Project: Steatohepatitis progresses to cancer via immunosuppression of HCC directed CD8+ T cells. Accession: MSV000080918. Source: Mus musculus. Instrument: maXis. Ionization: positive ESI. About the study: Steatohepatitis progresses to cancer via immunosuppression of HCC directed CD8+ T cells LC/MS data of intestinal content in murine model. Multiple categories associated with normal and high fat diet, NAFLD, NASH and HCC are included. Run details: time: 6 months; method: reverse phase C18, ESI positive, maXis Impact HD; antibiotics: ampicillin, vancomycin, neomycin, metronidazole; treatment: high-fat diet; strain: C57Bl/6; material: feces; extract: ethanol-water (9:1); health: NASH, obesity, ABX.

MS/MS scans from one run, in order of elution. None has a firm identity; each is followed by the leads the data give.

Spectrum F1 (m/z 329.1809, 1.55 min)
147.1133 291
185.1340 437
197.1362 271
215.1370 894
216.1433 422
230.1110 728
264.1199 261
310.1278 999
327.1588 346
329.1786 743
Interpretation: Small ions: 147.1133 C6H15N2O2+. Formula: undetermined. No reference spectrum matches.

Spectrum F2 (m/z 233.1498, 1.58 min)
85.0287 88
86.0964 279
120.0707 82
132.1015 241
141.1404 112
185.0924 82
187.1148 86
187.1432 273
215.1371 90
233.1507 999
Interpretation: Ion C10H21N2O4+, likely [M+H]+ of C10H20N2O4; structure open.

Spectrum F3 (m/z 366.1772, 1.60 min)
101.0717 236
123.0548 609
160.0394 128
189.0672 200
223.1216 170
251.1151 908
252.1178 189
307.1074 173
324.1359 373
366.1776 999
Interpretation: Formula: undetermined. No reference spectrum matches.

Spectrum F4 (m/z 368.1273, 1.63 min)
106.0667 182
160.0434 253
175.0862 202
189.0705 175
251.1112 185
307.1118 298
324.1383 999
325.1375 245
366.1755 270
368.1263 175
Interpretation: [M+H]+ of C16H21N3O5S; a weak lead is CC1(C)SC(C(NC(=O)C(N)c2ccccc2)C(=O)O)NC1C(=O)O or something close to it. Class: Carboxylic acids and derivatives. (p = 0.51).
Fragment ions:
  m/z 368.1263 precursor
  m/z 324.1383 C15H22N3O3S+ (CO2 lost)
  m/z 307.1118 C15H19N2O3S+ (CH3NO2 lost)
  m/z 189.0705 C15H9+
  m/z 175.0862 C10H11N2O+
  m/z 160.0434 C6H10NO2S+
Candidates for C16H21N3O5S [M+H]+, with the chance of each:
  CC1(C)SC(C(NC(=O)C(N)c2ccccc2)C(=O)O)NC1C(=O)O, p=37%
  CC(C)(S)C(NC=C(NC(=O)C(N)c1ccccc1)C(=O)O)C(=O)O, p=9%
  CC1(C)SC(C(NC(=O)C(N)c2ccccc2)C2OO2)NC1C(=O)O, p=4%
  none of these, p=50%

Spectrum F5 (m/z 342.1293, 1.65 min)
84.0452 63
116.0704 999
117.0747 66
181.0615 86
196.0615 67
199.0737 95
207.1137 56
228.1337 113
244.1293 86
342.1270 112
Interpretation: Tentative composition C14H20N3O7+. (p = 0.53).
Fragment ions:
  m/z 342.1270 precursor
  m/z 244.1293 C10H18N3O4+ (C4H2O3 lost)
  m/z 228.1337 C10H18N3O3+
  m/z 207.1137 C11H15N2O2+
  m/z 196.0615 C9H10NO4+
  m/z 181.0615 C8H9N2O3+
  m/z 116.0704 C5H10NO2+
  m/z 84.0452 C4H6NO+
Candidates, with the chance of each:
  Glu-Asp-Pro, NC(CCC(=O)O)C(=O)NC(CC(=O)O)C(=O)N1CCCC1C(=O)O as [M+H-H2O]+, p=9%
  O=C(O)CC(NC(=O)C1CCC(=O)N1)C(=O)N1CCCC1C(=O)O as [M+H]+ (in silico), p=3%
  none of these, p=88%

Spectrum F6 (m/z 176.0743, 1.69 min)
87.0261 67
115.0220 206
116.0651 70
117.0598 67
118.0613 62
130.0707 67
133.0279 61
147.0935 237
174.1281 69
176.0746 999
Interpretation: Formula: undetermined. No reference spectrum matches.

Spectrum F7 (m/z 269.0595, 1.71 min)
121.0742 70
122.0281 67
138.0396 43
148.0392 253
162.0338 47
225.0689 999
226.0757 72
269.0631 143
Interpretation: Ion C11H13N2O4S+, likely [M+H]+ of C11H12N2O4S; structure open. Class: Carboxylic acids and derivatives. (p = 0.85).
Fragment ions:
  m/z 225.0689 C10H13N2O2S+ (CO2 lost)
  m/z 148.0392 C8H6NO2+

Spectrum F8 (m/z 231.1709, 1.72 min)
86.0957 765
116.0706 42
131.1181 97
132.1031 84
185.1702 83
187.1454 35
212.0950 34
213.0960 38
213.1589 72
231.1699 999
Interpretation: Ion C11H23N2O3+, likely [M+H]+ of C11H22N2O3; structure open. Class: Carboxylic acids and derivatives. This scan alone may not settle the call. (p = 0.93).
Fragment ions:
  m/z 231.1699 precursor
  m/z 213.1589 C11H21N2O2+ (H2O lost)
  m/z 131.1181 C6H15N2O+
  m/z 116.0706 C5H10NO2+
  m/z 86.0957 C5H12N+
Candidates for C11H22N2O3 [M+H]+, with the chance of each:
  CCCCNCC(=O)NC(C(=O)O)C(C)C, p=30%
  Leucylvaline, CC(C)CC(N)C(=O)NC(C(=O)O)C(C)C, p=11%
  H-Ile-Val-OH, CCC(C)C(N)C(=O)NC(C(=O)O)C(C)C, p=6%
  Valylleucine, CC(C)CC(NC(=O)C(N)C(C)C)C(=O)O, p=4%
  none of these, p=49%

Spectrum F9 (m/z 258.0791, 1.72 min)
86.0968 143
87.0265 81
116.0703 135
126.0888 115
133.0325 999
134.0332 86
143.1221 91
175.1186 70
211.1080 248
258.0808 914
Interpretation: Tentative composition C11H16NO4S+. (p = 0.58).
Fragment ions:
  m/z 258.0808 precursor
  m/z 133.0325 C5H9O2S+
  m/z 116.0703 C5H10NO2+
  m/z 87.0265 C4H7S+
  m/z 86.0968 C5H12N+

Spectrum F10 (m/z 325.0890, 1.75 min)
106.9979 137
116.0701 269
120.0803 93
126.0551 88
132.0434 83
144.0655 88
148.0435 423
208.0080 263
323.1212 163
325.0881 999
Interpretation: Tentative composition C11H21N2O5S2+. This scan alone may not settle the call.

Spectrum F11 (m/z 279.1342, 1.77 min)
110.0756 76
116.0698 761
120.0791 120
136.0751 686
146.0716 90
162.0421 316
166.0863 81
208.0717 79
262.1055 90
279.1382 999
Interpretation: Small ions: 146.0716 C8H8N3+. Formula: undetermined. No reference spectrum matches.

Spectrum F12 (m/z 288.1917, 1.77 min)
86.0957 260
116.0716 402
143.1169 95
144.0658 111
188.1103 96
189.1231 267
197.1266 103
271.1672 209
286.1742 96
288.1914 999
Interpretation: Tentative composition C13H26N3O4+.

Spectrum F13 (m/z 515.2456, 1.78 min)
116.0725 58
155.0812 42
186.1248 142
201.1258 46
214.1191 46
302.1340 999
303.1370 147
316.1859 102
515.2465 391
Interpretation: Ion C21H35N6O9+, likely [M+H]+ of C21H34N6O9; structure open. (p = 0.87).
Fragment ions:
  m/z 515.2465 precursor
  m/z 302.1340 C12H20N3O6+
  m/z 214.1191 C9H16N3O3+
  m/z 155.0812 C7H11N2O2+
Candidates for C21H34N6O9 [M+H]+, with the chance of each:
  CC(C)C(NC(=O)C(N)CC(N)=O)C(=O)N1CCCC1C(=O)NCC(=O)NC(CCC(=O)O)C(=O)O (in silico), p=13%
  none of these, p=87%

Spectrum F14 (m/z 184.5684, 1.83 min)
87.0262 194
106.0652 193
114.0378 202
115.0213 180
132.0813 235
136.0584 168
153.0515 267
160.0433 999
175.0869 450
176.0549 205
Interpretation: Formula: undetermined. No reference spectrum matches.

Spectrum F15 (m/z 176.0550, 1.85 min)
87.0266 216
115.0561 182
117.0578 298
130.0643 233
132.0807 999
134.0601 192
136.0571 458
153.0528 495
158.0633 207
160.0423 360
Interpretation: Formula: undetermined. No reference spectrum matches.
